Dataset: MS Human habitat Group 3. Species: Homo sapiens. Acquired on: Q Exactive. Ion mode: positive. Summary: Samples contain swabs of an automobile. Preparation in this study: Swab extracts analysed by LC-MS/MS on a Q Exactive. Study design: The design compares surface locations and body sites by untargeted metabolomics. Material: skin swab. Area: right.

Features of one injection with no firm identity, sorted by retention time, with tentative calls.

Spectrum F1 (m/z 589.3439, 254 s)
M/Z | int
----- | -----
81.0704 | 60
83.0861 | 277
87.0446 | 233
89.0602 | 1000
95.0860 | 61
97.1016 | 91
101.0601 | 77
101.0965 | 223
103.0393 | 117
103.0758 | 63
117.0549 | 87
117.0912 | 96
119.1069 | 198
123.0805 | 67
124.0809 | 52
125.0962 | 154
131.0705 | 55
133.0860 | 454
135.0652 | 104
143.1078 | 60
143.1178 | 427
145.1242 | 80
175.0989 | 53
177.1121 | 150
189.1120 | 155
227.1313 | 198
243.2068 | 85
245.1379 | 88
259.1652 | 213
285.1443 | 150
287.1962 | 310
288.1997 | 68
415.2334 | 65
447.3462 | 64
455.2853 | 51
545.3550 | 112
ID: Neutral losses: CO2 to 545.3550. By mass alone: 131.0705 C6H11O3+, 119.1069 C6H15O2+, 117.0912 C6H13O2+, 117.0549 C5H9O3+, 103.0758 C5H11O2+, 103.0393 C4H7O3+, 101.0965 C6H13O+, 101.0601 C5H9O2+, 97.1016 C7H13+, 95.0860 C7H11+, 89.0602 C4H9O2+, 87.0446 C4H7O2+, 83.0861 C6H11+, 81.0704 C6H9+. Ranked ion formulas (unconfirmed): C27H49N4O10+ (score 0.17, explains 100%). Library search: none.

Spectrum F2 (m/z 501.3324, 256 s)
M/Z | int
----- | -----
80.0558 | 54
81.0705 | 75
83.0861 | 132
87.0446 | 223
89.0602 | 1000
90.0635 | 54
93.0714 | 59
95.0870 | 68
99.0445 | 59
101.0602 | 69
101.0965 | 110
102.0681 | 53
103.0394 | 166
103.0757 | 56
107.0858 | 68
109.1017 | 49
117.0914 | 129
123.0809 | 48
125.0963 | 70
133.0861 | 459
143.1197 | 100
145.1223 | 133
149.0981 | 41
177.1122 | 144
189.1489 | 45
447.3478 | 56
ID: By mass alone: 125.0963 C8H13O+, 117.0914 C6H13O2+, 107.0858 C8H11+, 103.0757 C5H11O2+, 103.0394 C4H7O3+, 101.0965 C6H13O+, 101.0602 C5H9O2+, 99.0445 C5H7O2+, 89.0602 C4H9O2+, 87.0446 C4H7O2+, 83.0861 C6H11+, 81.0705 C6H9+. Formula: undetermined. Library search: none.

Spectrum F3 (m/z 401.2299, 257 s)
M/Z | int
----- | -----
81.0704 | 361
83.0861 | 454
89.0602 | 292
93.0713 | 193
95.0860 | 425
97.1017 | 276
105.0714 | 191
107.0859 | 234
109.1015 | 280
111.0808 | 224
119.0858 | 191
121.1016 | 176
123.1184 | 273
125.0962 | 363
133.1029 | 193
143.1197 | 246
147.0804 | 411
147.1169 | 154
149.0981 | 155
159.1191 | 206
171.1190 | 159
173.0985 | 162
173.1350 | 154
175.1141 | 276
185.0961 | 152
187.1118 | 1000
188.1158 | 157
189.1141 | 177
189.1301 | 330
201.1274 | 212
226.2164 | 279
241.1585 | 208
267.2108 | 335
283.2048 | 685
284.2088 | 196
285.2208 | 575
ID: [M+H]+ of C24H32O5; a weak lead is Abiesadine q, CC(C)c1ccc2c(c1)C(=O)CC1C(C)(COC(=O)CCC(=O)O)CCCC21C or something close to it.
Annotated peaks: m/z 81.0704 C6H9+; m/z 83.0861 C6H11+; m/z 95.0860 C7H11+; m/z 97.1017 C7H13+; m/z 107.0859 C8H11+; m/z 109.1015 C8H13+; m/z 111.0808 C7H11O+; m/z 119.0858 C9H11+; m/z 121.1016 C9H13+; m/z 125.0962 C8H13O+; m/z 147.0804 C10H11O+; m/z 147.1169 C11H15+; m/z 185.0961 C13H13O+; m/z 187.1118 C13H15O+; m/z 201.1274 C14H17O+; m/z 241.1585 C17H21O+ loss of C7H12O4; m/z 267.2108 C20H27+ loss of C4H6O5; m/z 283.2048 C20H27O+ loss of C4H6O4; m/z 285.2208 C20H29O+ loss of C4H4O4
Chance of each structure for C24H32O5 [M+H]+: Abiesadine q, CC(C)c1ccc2c(c1)C(=O)CC1C(C)(COC(=O)CCC(=O)O)CCCC21C (26%); something else (74%)

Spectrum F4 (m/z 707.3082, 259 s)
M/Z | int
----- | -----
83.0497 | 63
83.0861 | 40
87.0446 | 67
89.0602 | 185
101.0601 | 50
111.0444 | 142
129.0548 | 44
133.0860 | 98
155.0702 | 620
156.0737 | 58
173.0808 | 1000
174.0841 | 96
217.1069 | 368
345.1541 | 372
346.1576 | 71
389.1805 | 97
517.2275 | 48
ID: Ion C32H51O17+, likely [M+H]+ of C32H50O17; structure open. Another ion of the same compound would help confirm this.
Annotated peaks: m/z 83.0497 C5H7O+; m/z 83.0861 C6H11+; m/z 87.0446 C4H7O2+; m/z 89.0602 C4H9O2+; m/z 101.0601 C5H9O2+; m/z 111.0444 C6H7O2+; m/z 129.0548 C6H9O3+; m/z 155.0702 C8H11O3+; m/z 173.0808 C8H13O4+; m/z 217.1069 C10H17O5+; m/z 345.1541 C16H25O8+; m/z 389.1805 C18H29O9+; m/z 517.2275 C24H37O12+ loss of C8H14O5

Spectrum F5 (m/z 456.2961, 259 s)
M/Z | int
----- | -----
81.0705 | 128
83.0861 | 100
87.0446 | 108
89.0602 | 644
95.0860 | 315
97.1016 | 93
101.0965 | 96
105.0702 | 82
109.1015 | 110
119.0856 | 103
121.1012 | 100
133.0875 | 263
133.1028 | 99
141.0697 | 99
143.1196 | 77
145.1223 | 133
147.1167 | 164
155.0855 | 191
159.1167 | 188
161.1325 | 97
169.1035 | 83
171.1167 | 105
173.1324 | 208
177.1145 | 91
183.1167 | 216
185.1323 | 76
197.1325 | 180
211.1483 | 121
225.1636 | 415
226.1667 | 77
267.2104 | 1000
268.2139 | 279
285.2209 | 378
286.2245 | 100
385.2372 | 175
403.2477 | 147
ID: Ion C24H42NO7+, likely [M+NH4]+ of C24H38O7; structure open.
Annotated peaks: m/z 81.0705 C6H9+; m/z 83.0861 C6H11+; m/z 87.0446 C4H7O2+; m/z 95.0860 C7H11+; m/z 97.1016 C7H13+; m/z 101.0965 C6H13O+; m/z 105.0702 C8H9+; m/z 109.1015 C8H13+; m/z 119.0856 C9H11+; m/z 121.1012 C9H13+; m/z 141.0697 C11H9+; m/z 145.1223 C8H17O2+; m/z 147.1167 C11H15+; m/z 155.0855 C12H11+; m/z 159.1167 C12H15+; m/z 161.1325 C12H17+; m/z 171.1167 C13H15+; m/z 173.1324 C13H17+; m/z 183.1167 C14H15+; m/z 185.1323 C14H17+; m/z 197.1325 C15H17+; m/z 211.1483 C16H19+; m/z 225.1636 C17H21+; m/z 385.2372 C24H33O4+ loss of H9NO3; m/z 403.2477 C24H35O5+ loss of 2 H2O + NH3

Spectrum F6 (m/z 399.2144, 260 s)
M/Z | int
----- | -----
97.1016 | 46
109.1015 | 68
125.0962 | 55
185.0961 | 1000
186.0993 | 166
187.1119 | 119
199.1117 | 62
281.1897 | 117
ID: Ion C24H31O5+, likely [M+H]+ of C24H30O5; structure open.
Annotated peaks: m/z 97.1016 C7H13+; m/z 109.1015 C8H13+; m/z 125.0962 C8H13O+; m/z 185.0961 C13H13O+; m/z 187.1119 C13H15O+; m/z 199.1117 C14H15O+; m/z 281.1897 C20H25O+ loss of C4H6O4
Chance of each structure: C=C(C)c1ccc2c(c1)C(=O)CC1C(C)(COC(=O)CCC(=O)O)CCCC21C as [M+H]+ (in silico) (11%); Abiesadine r, CC(C)(O)c1ccc2c(c1)C(=O)CC1C(C)(COC(=O)CCC(=O)O)CCCC21C as [M+H-H2O]+ (10%); CC(=O)c1ccc2c(c1)C=CC1C(C)(CCOC(=O)CCC(=O)O)CCCC21C as [M+H]+ (in silico) (3%); something else (76%)

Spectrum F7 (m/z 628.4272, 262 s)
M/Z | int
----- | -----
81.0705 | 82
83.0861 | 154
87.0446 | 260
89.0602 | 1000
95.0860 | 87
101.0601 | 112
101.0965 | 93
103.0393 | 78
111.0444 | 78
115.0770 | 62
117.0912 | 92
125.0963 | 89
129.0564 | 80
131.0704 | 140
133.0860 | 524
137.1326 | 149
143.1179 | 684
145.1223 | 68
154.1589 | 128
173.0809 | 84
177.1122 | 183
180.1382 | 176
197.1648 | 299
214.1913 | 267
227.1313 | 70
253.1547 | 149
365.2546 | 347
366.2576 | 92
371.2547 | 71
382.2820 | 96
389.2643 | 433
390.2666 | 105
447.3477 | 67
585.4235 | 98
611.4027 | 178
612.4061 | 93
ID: Neutral losses: NH3 to 611.4027. By mass alone: 154.1589 C10H20N+, 137.1326 C10H17+, 125.0963 C8H13O+, 117.0912 C6H13O2+, 111.0444 C6H7O2+, 103.0393 C4H7O3+, 101.0965 C6H13O+, 101.0601 C5H9O2+, 95.0860 C7H11+, 89.0602 C4H9O2+, 87.0446 C4H7O2+, 83.0861 C6H11+, 81.0705 C6H9+. Formula: undetermined. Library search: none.

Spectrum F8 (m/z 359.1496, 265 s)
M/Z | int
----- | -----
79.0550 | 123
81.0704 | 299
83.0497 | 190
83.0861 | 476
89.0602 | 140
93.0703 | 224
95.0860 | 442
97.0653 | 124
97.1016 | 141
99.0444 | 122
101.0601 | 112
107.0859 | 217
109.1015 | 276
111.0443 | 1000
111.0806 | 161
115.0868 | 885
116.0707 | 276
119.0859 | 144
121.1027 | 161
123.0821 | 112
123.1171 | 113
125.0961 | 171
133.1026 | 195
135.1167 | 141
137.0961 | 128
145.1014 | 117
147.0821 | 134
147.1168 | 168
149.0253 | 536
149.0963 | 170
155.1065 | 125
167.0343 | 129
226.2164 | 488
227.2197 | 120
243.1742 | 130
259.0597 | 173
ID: Best ion formula, uncertain: C20H23O6+.
Annotated peaks: m/z 79.0550 C6H7+; m/z 81.0704 C6H9+; m/z 83.0497 C5H7O+; m/z 83.0861 C6H11+; m/z 89.0602 C4H9O2+; m/z 93.0703 C7H9+; m/z 95.0860 C7H11+; m/z 97.0653 C6H9O+; m/z 97.1016 C7H13+; m/z 99.0444 C5H7O2+; m/z 101.0601 C5H9O2+; m/z 107.0859 C8H11+; m/z 109.1015 C8H13+; m/z 111.0443 C6H7O2+; m/z 111.0806 C7H11O+; m/z 119.0859 C9H11+; m/z 123.1171 C9H15+; m/z 125.0961 C8H13O+; m/z 135.1167 C10H15+; m/z 137.0961 C9H13O+; m/z 145.1014 C11H13+; m/z 147.1168 C11H15+; m/z 149.0963 C10H13O+; m/z 155.1065 C9H15O2+; m/z 167.0343 C8H7O4+ loss of C12H16O2; m/z 243.1742 C17H23O+ loss of C3O5; m/z 259.0597 C14H11O5+ loss of C6H12O
